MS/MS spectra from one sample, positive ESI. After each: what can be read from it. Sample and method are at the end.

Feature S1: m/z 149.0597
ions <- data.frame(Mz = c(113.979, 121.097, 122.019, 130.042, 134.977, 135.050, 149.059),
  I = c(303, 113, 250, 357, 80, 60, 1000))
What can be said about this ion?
Tentative composition C9H9O2+. Possibly formed in the source. tR 3.3 min.

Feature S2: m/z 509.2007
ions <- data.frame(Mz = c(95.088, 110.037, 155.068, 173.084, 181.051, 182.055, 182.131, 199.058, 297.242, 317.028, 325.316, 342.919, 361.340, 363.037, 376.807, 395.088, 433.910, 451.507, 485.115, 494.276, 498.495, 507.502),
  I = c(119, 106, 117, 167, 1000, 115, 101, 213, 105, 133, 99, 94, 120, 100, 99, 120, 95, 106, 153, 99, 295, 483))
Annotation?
Composition C25H33O11+; not identified further. A better scan would help confirm this. Some main peaks are unassigned, so the spectrum may be mixed. tR 3.3 min.

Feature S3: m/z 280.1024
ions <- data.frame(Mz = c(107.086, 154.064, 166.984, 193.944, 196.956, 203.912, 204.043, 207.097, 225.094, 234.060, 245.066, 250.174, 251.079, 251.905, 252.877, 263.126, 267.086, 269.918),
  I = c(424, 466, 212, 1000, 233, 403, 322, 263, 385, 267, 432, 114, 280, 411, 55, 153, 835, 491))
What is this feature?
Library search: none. Formula: undetermined. Mass differences fit H2O + NH3 to 245.066, C2H6O to 234.060. tR 2.9 min.

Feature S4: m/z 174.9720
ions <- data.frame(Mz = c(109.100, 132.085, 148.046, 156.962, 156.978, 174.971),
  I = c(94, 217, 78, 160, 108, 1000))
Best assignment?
Reads as inorganic or metal-containing ion. A better scan would help confirm this. Confidence 0.72. tR 5.9 min.

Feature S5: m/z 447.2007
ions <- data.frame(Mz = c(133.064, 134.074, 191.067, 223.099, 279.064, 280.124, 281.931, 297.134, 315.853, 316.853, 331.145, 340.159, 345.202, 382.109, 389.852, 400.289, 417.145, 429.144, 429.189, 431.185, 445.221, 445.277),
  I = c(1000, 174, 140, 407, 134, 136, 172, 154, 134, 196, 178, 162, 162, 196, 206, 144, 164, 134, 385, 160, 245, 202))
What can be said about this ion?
Tentative composition C24H31O8+. Some main peaks are unassigned, so the spectrum may be mixed. tR 4.5 min.

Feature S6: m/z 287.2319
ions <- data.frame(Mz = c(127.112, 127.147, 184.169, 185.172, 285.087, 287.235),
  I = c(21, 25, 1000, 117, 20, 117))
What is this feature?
Ion C15H31N2O3+, likely [M+H]+ of C15H30N2O3; structure open. A better scan would help confirm this. Confidence 0.73. tR 3.2 min.
Fragment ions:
  184.169 = C11H22NO+
  287.235 = C15H31N2O3+ (precursor)
Possible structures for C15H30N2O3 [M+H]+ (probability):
  carboxymethyl-dimethyl-[3-(octanoylamino)propyl]azanium, CCCCCCCC(=O)NCCC[N+](C)(C)CC(=O)[O-] 38%
  other 62%

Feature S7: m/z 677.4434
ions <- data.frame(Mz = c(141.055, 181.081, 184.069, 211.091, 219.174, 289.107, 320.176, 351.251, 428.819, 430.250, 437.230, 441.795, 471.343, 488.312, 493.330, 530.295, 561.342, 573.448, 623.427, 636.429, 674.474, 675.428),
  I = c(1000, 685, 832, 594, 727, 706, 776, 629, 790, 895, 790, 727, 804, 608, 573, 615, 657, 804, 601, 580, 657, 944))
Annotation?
Composition C33H66NaO12+; not identified further. This ion alone may not settle the call. tR 6.7 min.

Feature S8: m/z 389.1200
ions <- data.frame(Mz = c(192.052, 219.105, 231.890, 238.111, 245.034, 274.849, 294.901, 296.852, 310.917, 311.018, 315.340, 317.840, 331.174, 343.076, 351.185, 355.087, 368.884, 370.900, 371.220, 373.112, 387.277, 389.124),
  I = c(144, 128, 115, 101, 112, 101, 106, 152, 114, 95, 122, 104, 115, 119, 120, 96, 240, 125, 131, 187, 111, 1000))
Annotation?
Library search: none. Formula: undetermined. Mass differences fit C2H6O to 343.076. tR 2.8 min.

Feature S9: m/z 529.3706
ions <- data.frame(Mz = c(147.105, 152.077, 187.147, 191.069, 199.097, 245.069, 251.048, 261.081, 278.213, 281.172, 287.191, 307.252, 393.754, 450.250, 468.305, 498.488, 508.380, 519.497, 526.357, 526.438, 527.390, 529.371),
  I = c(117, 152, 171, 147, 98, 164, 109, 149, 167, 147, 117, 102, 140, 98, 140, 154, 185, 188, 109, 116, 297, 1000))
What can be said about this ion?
Composition C27H54NaO8+; not identified further. This ion alone may not settle the call. Some main peaks are unassigned, so the spectrum may be mixed. tR 7.5 min.

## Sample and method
Organism: Homo sapiens
MS platform: maXis
Material: facial skin swab
Method: C18 reverse phase, ESI positive, maXis
Clinical group: healthy
Extract: ethanol-water 1:1
Study: Shiseido skin samples
